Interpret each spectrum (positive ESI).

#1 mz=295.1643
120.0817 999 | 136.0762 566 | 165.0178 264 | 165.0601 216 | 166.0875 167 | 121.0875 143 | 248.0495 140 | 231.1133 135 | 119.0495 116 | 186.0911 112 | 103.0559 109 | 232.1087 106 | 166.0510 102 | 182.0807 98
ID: Ion formula probably C15H23N2O4+. Likely class: Carboxylic acids and derivatives. Retention 67 s.
Peak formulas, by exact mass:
  119.0495 = C8H7O+ loss of C7H16N2O3
  120.0817 = C8H10N+ loss of C7H13NO4
  136.0762 = C8H10NO+ loss of C7H13NO3
  165.0178 = C8H5O4+ loss of C7H18N2
  166.0510 = C8H8NO3+ loss of C7H15NO
  166.0875 = C9H12NO2+ loss of C6H11NO2
  182.0807 = C9H12NO3+ loss of C6H11NO
  186.0911 = C12H12NO+ loss of C3H11NO3
  231.1133 = C13H15N2O2+ loss of C2H8O2
  232.1087 = C14H16O3+•

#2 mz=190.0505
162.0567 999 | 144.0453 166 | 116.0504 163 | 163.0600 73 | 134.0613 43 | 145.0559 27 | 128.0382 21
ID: Losses from the precursor: CO to 162.0567, CH2O2 to 144.0453, C2H2O3 to 116.0504. Low-mass fragments fit 116.0504 C8H6N+. No confident formula. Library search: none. Retention 73 s.

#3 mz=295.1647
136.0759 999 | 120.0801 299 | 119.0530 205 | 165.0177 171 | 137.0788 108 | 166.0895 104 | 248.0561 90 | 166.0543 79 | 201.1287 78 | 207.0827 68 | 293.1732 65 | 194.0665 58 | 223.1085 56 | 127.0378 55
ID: [M+H]+ of C15H22N2O4; probably H-Tyr-Leu-OH, CC(C)CC(NC(=O)C(N)Cc1ccc(O)cc1)C(=O)O or a near isomer. Likely class: Carboxylic acids and derivatives. Retention 78 s.
Peak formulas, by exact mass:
  136.0759 = C8H10NO+ loss of C7H13NO3
  165.0177 = C8H5O4+ loss of C7H18N2
  201.1287 = C14H17O+ loss of CH6N2O3
  223.1085 = C11H15N2O3+ loss of C4H8O
Structure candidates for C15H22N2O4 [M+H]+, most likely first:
  H-Tyr-Leu-OH, CC(C)CC(NC(=O)C(N)Cc1ccc(O)cc1)C(=O)O (0.20)
  none of these (0.80)

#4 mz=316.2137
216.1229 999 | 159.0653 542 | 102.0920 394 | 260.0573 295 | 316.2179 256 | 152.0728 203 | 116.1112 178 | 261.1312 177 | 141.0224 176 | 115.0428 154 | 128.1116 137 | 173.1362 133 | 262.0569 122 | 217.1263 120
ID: Ion formula probably C16H30NO5+. A better scan would help confirm this. Retention 83 s.
Peak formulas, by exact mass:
  102.0920 = C5H12NO+
  115.0428 = C8H5N+•
  159.0653 = C7H11O4+ loss of C9H19NO
  216.1229 = C10H18NO4+ loss of C6H12O
Structure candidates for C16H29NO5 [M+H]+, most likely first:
  COC(=O)CCC(=O)OCCN1C(C)(C)CC(O)CC1(C)C (0.38)
  none of these (0.62)

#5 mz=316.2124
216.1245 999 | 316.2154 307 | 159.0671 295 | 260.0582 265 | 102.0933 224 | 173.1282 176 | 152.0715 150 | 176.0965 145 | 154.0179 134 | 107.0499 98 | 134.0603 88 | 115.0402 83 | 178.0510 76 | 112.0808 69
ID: Ion formula probably C16H30NO5+. A better scan would help confirm this. Retention 88 s.

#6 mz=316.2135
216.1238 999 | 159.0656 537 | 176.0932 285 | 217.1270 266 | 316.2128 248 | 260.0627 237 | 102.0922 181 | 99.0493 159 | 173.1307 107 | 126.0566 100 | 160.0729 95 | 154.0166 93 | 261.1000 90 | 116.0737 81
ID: Ion formula probably C16H30NO5+. Retention 89 s.
Peak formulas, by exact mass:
  102.0922 = C5H12NO+
  159.0656 = C7H11O4+ loss of C9H19NO
  176.0932 = C7H14NO4+ loss of C9H16O
  216.1238 = C10H18NO4+ loss of C6H12O
  316.2128 = C16H30NO5+ (precursor)
Structure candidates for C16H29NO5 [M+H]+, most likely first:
  COC(=O)CCC(=O)OCCN1C(C)(C)CC(O)CC1(C)C (0.48)
  none of these (0.52)

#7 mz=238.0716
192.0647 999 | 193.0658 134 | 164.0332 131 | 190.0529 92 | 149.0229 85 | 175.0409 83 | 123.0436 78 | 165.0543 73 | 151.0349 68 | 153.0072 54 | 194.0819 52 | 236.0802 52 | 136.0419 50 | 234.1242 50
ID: Ion formula C11H12NO5+; adduct and structure open. A better scan would help confirm this. Retention 107 s.

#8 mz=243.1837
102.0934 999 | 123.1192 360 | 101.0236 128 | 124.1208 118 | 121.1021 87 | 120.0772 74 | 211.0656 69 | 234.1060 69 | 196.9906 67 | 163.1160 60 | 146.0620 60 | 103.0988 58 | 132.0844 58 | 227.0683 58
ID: Low-mass fragments fit 121.1021 C9H13+. No confident formula. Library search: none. Retention 112 s.

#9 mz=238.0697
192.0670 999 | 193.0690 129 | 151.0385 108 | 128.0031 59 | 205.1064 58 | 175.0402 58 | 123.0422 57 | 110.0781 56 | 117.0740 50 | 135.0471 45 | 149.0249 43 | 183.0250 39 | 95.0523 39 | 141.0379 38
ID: Likely formula C11H11NO5 ([M+H]+, ion C11H12NO5+). A better scan would help confirm this. Retention 115 s.
Peak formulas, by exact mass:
  149.0249 = C8H5O3+ loss of C3H7NO2
  151.0385 = C8H7O3+ loss of C3H5NO2
  175.0402 = C10H7O3+ loss of CH5NO2
  192.0670 = C10H10NO3+ loss of CH2O2

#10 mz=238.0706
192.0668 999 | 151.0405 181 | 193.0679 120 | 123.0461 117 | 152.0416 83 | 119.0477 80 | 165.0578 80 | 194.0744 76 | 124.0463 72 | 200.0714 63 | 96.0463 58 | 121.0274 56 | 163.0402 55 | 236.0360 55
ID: Likely formula C11H11NO5 ([M+H]+, ion C11H12NO5+). A better scan would help confirm this. Retention 117 s.
Peak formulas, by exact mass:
  151.0405 = C8H7O3+ loss of C3H5NO2
  163.0402 = C9H7O3+ loss of C2H5NO2
  192.0668 = C10H10NO3+ loss of CH2O2

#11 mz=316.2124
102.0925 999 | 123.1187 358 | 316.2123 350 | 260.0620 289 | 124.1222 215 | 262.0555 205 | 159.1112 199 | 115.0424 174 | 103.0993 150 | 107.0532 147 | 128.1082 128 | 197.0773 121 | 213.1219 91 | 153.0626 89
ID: Ion formula probably C16H30NO5+. A better scan would help confirm this. Retention 132 s.

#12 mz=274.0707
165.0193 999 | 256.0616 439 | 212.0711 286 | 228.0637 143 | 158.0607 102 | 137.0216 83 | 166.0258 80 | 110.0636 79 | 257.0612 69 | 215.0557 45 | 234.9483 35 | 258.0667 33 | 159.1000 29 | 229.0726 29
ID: Likely formula C14H11NO5 ([M+H]+, ion C14H12NO5+). Retention 132 s.
Peak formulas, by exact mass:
  158.0607 = C10H8NO+ loss of C4H4O4
  165.0193 = C8H5O4+ loss of C6H7NO
  212.0711 = C13H10NO2+ loss of CH2O3
  256.0616 = C14H10NO4+ loss of H2O

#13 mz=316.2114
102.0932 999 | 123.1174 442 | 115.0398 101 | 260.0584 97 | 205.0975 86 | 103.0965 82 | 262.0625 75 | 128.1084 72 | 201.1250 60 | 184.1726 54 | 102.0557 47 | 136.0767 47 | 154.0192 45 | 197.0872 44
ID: Ion formula C16H30NO5+; adduct and structure open. A better scan would help confirm this. Much of the strong signal is not assigned to this ion. Retention 134 s.

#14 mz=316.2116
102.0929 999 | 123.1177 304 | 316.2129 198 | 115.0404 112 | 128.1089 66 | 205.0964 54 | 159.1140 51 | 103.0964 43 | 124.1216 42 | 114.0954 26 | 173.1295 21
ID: Ion formula probably C16H30NO5+. A better scan would help confirm this. Much of the strong signal is not assigned to this ion. Retention 140 s.

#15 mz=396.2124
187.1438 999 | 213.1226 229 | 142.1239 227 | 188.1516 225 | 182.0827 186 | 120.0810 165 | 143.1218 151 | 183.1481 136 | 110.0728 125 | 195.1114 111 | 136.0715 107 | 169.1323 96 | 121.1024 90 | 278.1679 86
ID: Likely formula C19H29N3O6 ([M+H]+, ion C19H30N3O6+). Retention 146 s.
Peak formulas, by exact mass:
  120.0810 = C8H10N+
  121.1024 = C9H13+
  136.0715 = C3H10N3O3+
  142.1239 = C8H16NO+
  182.0827 = C9H12NO3+
  187.1438 = C9H19N2O2+
  278.1679 = C18H20N3+ loss of CH10O6
Structure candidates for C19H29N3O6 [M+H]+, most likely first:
  Thr-Ile-Tyr, CCC(C)C(NC(=O)C(N)C(C)O)C(=O)NC(Cc1ccc(O)cc1)C(=O)O (0.31)
  Thr-Leu-Tyr, CC(C)CC(NC(=O)C(N)C(C)O)C(=O)NC(Cc1ccc(O)cc1)C(=O)O (0.16)
  Leu-Thr-Tyr, CC(C)CC(N)C(=O)NC(C(=O)NC(Cc1ccc(O)cc1)C(=O)O)C(C)O (0.04)
  Ile-Thr-Tyr, CCC(C)C(N)C(=O)NC(C(=O)NC(Cc1ccc(O)cc1)C(=O)O)C(C)O (0.04)
  none of these (0.45)

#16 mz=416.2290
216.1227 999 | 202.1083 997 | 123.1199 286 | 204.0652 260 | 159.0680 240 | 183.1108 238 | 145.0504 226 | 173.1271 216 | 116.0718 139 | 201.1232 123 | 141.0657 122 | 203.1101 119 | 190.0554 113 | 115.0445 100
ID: Low-mass fragments fit 141.0657 C6H9N2O2+, 116.0718 C5H10NO2+. No confident formula. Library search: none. Retention 151 s.

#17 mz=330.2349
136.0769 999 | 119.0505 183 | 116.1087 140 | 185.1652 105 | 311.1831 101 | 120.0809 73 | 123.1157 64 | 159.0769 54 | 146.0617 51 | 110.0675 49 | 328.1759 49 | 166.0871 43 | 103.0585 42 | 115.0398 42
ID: Low-mass fragments fit 120.0809 C8H10N+. No confident formula. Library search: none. Retention 155 s.

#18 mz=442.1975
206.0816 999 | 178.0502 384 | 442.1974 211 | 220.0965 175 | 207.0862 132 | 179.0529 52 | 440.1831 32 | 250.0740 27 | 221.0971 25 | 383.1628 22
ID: Ion formula probably C23H28N3O6+. Retention 158 s.
Peak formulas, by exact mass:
  178.0502 = C9H8NO3+
  206.0816 = C11H12NO3+
  220.0965 = C12H14NO3+
  442.1974 = C23H28N3O6+ (precursor)

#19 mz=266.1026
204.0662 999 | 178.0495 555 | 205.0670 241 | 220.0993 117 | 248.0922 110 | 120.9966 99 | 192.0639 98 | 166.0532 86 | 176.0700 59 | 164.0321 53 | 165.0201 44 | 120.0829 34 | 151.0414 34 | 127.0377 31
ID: Losses from the precursor: H2O to 248.0922, CH2O2 to 220.0993. Tentative formulas, best first: C13H16NO5+ (score 0.94, explains 43%). Top candidate: [M+H]+ of C13H15NO5. Under C13H16NO5+: assigned ions: 248.0922 C13H14NO4+, 204.0662 C11H10NO3+, 178.0495 C9H8NO3+. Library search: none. Retention 159 s.

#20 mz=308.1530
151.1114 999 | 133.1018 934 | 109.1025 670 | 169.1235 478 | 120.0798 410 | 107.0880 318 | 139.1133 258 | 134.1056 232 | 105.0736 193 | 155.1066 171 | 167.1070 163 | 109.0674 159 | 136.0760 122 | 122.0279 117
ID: Likely formula C13H25NO5S ([M+H]+, ion C13H26NO5S+). Likely class: Carboxylic acids and derivatives. A better scan would help confirm this. Retention 159 s.
Peak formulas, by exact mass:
  105.0736 = C5H13S+
  109.1025 = C8H13+ loss of C5H13NO5S
  122.0279 = C3H8NO2S+ loss of C10H18O3
  133.1018 = C10H13+ loss of C3H13NO5S
  136.0760 = C8H10NO+ loss of C5H16O4S
  139.1133 = C9H15O+ loss of C4H11NO4S
  151.1114 = C10H15O+ loss of C3H11NO4S
  155.1066 = C9H15O2+ loss of C4H11NO3S
  167.1070 = C10H15O2+ loss of C3H11NO3S
  169.1235 = C10H17O2+ loss of C3H9NO3S

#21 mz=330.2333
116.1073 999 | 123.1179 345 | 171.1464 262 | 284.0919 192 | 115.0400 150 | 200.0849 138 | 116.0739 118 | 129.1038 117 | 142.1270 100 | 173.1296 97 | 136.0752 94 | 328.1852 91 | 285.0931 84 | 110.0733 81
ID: Low-mass fragments fit 129.1038 C6H13N2O+, 123.1179 C9H15+, 115.0400 C5H7O3+. No confident formula. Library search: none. Retention 166 s.

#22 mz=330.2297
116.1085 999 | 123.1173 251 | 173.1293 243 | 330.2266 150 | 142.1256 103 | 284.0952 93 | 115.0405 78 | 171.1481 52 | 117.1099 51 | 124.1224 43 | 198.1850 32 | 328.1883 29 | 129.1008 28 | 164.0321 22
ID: Ion formula probably C17H32NO5+. A better scan would help confirm this. Retention 167 s.
Peak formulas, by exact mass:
  115.0405 = C5H7O3+
  116.1085 = C6H14NO+
  123.1173 = C9H15+
  330.2266 = C17H32NO5+ (precursor)

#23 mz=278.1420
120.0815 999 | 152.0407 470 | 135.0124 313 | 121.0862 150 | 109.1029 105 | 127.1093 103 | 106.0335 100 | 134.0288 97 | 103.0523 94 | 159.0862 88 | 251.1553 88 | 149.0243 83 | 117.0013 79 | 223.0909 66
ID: Likely formula C12H23NO4S ([M+H]+, ion C12H24NO4S+). Likely class: Carboxylic acids and derivatives. A better scan would help confirm this. Retention 170 s.
Peak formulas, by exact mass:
  106.0335 = C3H8NOS+ loss of C9H16O3
  117.0013 = C4H5O2S+ loss of C8H19NO2
  120.0815 = C8H10N+ loss of C4H14O4S
  135.0124 = C4H7O3S+ loss of C8H17NO
Structure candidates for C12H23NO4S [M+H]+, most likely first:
  CCCCCCCC(=O)S(=O)CCC(N)C(=O)O (in silico) (0.14)
  none of these (0.86)

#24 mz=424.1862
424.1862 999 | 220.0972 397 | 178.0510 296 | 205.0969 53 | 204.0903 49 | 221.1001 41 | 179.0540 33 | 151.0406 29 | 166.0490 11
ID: Likely formula C23H25N3O5 ([M+H]+, ion C23H26N3O5+). Retention 174 s.
Peak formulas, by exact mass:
  178.0510 = C9H8NO3+
  204.0903 = C11H12N2O2+•
  205.0969 = C11H13N2O2+
  220.0972 = C12H14NO3+
  424.1862 = C23H26N3O5+ (precursor)

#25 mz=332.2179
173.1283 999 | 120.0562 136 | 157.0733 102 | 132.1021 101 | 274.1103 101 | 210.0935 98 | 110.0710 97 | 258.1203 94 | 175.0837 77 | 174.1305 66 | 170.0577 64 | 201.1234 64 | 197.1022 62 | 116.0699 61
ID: Ion formula probably C15H30N3O5+. Retention 177 s.
Peak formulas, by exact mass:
  110.0710 = C5H8N3+
  116.0699 = C5H10NO2+
  120.0562 = C6H6N3+
  132.1021 = C6H14NO2+
  173.1283 = C8H17N2O2+ loss of C7H13NO3
  201.1234 = C9H17N2O3+ loss of C6H13NO2
Structure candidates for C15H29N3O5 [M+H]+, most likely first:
  Ser-Ile-Ile, CCC(C)C(NC(=O)C(NC(=O)C(N)CO)C(C)CC)C(=O)O (0.15)
  Thr-Val-Leu, CC(C)CC(NC(=O)C(NC(=O)C(N)C(C)O)C(C)C)C(=O)O (0.13)
  Ser-Leu-Leu, CC(C)CC(NC(=O)C(CC(C)C)NC(=O)C(N)CO)C(=O)O (0.10)
  Ser-Leu-Ile, CCC(C)C(NC(=O)C(CC(C)C)NC(=O)C(N)CO)C(=O)O (0.07)
  Ser-Ile-Leu, CCC(C)C(NC(=O)C(N)CO)C(=O)NC(CC(C)C)C(=O)O (0.05)
  none of these (0.50)

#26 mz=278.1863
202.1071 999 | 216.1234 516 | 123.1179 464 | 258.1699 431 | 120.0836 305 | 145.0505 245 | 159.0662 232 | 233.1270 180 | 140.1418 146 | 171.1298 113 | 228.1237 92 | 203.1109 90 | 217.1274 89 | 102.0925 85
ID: Low-mass fragments fit 123.1179 C9H15+, 102.0925 C5H12NO+. No confident formula. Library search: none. Retention 178 s.

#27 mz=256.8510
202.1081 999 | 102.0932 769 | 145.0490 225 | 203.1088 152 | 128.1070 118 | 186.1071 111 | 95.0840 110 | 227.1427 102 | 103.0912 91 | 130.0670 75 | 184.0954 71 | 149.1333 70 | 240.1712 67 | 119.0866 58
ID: No confident formula. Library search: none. Retention 179 s.

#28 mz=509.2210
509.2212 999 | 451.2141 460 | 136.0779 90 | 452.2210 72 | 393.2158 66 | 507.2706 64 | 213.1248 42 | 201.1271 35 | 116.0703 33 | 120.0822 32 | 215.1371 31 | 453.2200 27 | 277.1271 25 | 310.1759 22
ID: Low-mass fragments fit 120.0822 C8H10N+, 116.0703 C5H10NO2+. No confident formula. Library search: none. Retention 180 s.

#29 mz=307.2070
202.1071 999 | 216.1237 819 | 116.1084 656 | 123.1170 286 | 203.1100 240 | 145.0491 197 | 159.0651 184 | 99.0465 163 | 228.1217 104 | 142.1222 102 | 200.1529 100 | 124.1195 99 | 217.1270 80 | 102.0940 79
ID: Low-mass fragments fit 123.1170 C9H15+, 116.1084 C6H14NO+. No confident formula. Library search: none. Retention 185 s.

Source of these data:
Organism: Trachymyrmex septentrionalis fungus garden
MS platform: maXis
Material: fungus garden
Method: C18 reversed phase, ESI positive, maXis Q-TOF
Extract: dichloromethane:methanol 2:1
Study: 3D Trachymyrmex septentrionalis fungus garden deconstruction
